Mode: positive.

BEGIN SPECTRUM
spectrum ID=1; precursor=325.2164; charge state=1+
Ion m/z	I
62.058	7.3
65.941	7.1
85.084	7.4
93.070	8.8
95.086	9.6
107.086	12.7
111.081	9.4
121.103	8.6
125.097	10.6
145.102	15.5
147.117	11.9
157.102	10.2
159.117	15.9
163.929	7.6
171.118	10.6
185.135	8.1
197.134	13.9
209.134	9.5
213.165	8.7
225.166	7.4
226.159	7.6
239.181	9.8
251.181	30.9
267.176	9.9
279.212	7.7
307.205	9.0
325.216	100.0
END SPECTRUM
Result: Ion formula probably C22H29O2+. RT 4.3 min.
Fragment ions: 93.070 C7H9+ | 95.086 C7H11+ | 107.086 C8H11+ | 111.081 C7H11O+ | 125.097 C8H13O+ | 145.102 C11H13+ | 147.117 C11H15+ | 157.102 C12H13+ | 159.117 C12H15+ | 171.118 C13H15+ | 209.134 C16H17+ | 267.176 C19H23O+ | 279.212 C21H27+ | 307.205 C22H27O+ | 325.216 precursor

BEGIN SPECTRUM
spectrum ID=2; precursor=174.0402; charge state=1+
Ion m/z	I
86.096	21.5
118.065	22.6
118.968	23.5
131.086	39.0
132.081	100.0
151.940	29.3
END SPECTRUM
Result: No confident formula. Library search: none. RT 7.6 min.

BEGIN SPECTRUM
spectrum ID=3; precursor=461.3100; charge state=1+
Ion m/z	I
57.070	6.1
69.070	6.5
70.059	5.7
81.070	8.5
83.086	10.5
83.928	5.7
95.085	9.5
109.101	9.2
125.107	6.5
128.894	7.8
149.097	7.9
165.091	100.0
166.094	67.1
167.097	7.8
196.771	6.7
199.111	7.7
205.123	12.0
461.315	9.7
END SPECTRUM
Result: Low-mass fragments fit 149.097 C10H13O+, 125.107 C7H13N2+, 109.101 C8H13+, 95.085 C7H11+, 83.086 C6H11+, 81.070 C6H9+, 69.070 C5H9+, 57.070 C4H9+. No confident formula. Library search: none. RT 7.9 min.

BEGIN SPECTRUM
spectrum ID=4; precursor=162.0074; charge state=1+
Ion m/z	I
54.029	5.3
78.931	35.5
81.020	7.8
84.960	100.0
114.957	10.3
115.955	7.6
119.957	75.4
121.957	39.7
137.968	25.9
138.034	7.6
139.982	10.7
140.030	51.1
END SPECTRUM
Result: Reads as inorganic or metal-containing ion. RT 12.0 min.

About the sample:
Species: Rattus norvegicus
Mass spectrometer: Q Exactive
Study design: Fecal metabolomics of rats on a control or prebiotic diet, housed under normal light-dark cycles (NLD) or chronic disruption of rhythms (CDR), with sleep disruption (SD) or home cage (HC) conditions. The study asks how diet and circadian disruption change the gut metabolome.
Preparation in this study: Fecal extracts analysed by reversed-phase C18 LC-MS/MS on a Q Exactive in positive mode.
Material: feces
Treatment: control diet
Setting: chronic disruption of rhythms
Project: ONR Primary - Rat - fecal
